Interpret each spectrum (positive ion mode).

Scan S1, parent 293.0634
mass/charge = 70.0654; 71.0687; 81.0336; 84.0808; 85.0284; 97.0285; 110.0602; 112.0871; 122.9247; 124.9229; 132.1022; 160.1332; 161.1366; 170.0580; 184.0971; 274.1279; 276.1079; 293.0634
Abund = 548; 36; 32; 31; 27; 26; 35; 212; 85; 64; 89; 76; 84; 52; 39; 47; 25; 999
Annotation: Small ions: 132.1022 C6H14NO2+, 112.0871 C5H10N3+, 110.0602 C6H8NO+, 84.0808 C5H10N+, 81.0336 C5H5O+, 70.0654 C4H8N+. Often a marker: 70.0654 (proline immonium); isomers are possible. No confident formula. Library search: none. RT 0.3 min.

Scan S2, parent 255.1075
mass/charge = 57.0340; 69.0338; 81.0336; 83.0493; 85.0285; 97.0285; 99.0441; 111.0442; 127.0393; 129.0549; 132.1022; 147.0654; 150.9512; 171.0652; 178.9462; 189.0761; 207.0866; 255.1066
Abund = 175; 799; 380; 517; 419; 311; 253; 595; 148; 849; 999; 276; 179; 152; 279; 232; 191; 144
ion = C3H5O+; C4H5O+; C5H5O+; C5H7O+; C4H5O2+; C5H5O2+; C5H7O2+; C6H7O2+; C6H7O3+; C6H9O3+; -; C6H11O4+; -; C8H11O4+ loss of CH8O4; -; C8H13O5+ loss of CH6O3; C8H15O6+ loss of CH4O2; C9H19O8+ precursor
Annotation: C9H19O8+; most likely C9H18O8 as [M+H]+. No structure assigned. (p = 0.92). RT 0.3 min.
Candidates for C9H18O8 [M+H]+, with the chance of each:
- O=C(CCO)OCC(O)C(O)C(O)C(O)CO (in silico) (0.10)
- CC(O)C(=O)OCC(O)C(O)C(O)C(O)CO (0.07)
- CC(OCC(O)C(O)C(O)C(O)CO)C(=O)O (0.04)
- OCC(O)C(O)C1OC(CO)C(O)C(O)C1O (0.03)
- none of these (0.76)

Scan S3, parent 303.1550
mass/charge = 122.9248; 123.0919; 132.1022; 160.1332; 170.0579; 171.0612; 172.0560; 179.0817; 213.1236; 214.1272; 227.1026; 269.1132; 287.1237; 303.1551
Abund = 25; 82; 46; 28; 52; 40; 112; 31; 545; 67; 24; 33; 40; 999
ion = -; C7H11N2+; C6H14NO2+; C8H18NO2+; -; C3H11N2O6+; -; -; C10H17N2O3+ loss of C3H6O3; -; C10H15N2O4+ loss of C3H8O2; C12H17N2O5+ loss of CH6O; C12H19N2O6+ loss of CH4; C13H23N2O6+ precursor
Annotation: Tentatively Mycosporine glutaminol, COC1=C(NC(CO)CCC(N)=O)CC(O)(CO)CC1=O or a related isomer (C13H22N2O6, [M+H]+). The call may need more than this one scan. (p = 0.51). RT 0.2 min.
Candidates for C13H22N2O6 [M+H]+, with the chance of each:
- Mycosporine glutaminol, COC1=C(NC(CO)CCC(N)=O)CC(O)(CO)CC1=O (0.39)
- Mycosporine-ornithine, COC1=C(NCCCC(N)C(=O)O)CC(O)(CO)CC1=O (0.04)
- none of these (0.57)

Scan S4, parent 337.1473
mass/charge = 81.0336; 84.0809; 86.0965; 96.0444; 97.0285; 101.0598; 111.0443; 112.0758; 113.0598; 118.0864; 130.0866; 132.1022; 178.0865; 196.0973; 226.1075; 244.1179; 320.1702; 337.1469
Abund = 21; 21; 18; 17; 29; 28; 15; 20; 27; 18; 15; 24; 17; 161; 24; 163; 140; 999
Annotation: Small ions: 132.1022 C6H14NO2+, 130.0866 C6H12NO2+, 118.0864 C5H12NO2+, 113.0598 C6H9O2+, 112.0758 C6H10NO+, 111.0443 C6H7O2+, 101.0598 C5H9O2+, 97.0285 C5H5O2+, 96.0444 C5H6NO+, 86.0965 C5H12N+, 84.0809 C5H10N+, 81.0336 C5H5O+. No confident formula. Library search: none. RT 0.3 min.

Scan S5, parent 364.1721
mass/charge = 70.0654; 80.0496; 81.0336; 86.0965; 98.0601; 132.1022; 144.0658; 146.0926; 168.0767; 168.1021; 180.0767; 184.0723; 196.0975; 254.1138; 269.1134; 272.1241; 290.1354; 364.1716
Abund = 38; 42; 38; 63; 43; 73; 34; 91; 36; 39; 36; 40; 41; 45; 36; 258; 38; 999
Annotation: Ranked ion formulas (unconfirmed): C14H26N3O8+ (96% of fragment height). If right, neutral C14H25N3O8, [M+H]+. If C14H26N3O8+: assigned ions: 290.1354 C11H20N3O6+, 272.1241 C11H18N3O5+, 269.1134 C12H17N2O5+, 254.1138 C11H16N3O4+, 196.0975 C10H14NO3+, 184.0723 C7H10N3O3+, 180.0767 C8H10N3O2+, 168.1021 C9H14NO2+, 168.0767 C7H10N3O2+, 146.0926 C5H12N3O2+, 144.0658 C6H10NO3+, 132.1022 C6H14NO2+, 98.0601 C5H8NO+, 86.0965 C5H12N+, 81.0336 C5H5O+, 80.0496 C5H6N+, 70.0654 C4H8N+. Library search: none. RT 0.3 min.

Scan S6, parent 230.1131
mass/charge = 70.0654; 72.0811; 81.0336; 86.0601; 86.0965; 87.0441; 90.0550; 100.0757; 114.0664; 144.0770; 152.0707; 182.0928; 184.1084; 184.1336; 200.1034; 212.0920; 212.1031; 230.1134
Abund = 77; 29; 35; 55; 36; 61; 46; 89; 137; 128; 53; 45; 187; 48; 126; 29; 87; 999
ion = C4H8N+; C4H10N+; C5H5O+; C4H8NO+; C5H12N+; C4H7O2+; C3H8NO2+; C5H10NO+; C4H8N3O+; C5H10N3O2+ loss of C4H6O2; C8H10NO2+ loss of CH6N2O2; C8H12N3O2+ loss of CH4O2; C8H14N3O2+ loss of CH2O2; -; C8H14N3O3+ loss of CH2O; -; C9H14N3O3+ loss of H2O; C9H16N3O4+ precursor
Annotation: Ion formula probably C9H16N3O4+. This scan alone may not settle the call. (p = 0.89). RT 0.3 min.

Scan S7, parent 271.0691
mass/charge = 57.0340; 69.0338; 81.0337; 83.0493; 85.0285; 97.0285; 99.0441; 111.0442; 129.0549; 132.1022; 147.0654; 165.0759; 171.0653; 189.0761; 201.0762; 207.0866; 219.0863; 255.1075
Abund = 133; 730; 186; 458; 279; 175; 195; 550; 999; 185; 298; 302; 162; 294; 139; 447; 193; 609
ion = C3H5O+; C4H5O+; C5H5O+; C5H7O+; C4H5O2+; C5H5O2+; C5H7O2+; C6H7O2+; C6H9O3+; C6H14NO2+; C6H11O4+; C6H13O5+; C8H11O4+; C8H13O5+ loss of CH3KN2; C9H13O5+ loss of H3KN2; -; -; -
Annotation: C9H16KN2O5+; most likely C9H16N2O5 as [M+K]+. No structure assigned. This ion alone may not settle the call. (p = 0.82). RT 0.3 min.

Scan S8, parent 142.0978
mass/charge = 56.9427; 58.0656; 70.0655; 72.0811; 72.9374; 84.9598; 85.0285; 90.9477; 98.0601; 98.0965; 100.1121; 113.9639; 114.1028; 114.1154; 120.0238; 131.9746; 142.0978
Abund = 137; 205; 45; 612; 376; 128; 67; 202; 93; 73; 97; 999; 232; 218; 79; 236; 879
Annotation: The ion is C6H12N3O+. This scan alone may not settle the call. Some main peaks are unassigned, so the spectrum may be mixed. RT 0.4 min.

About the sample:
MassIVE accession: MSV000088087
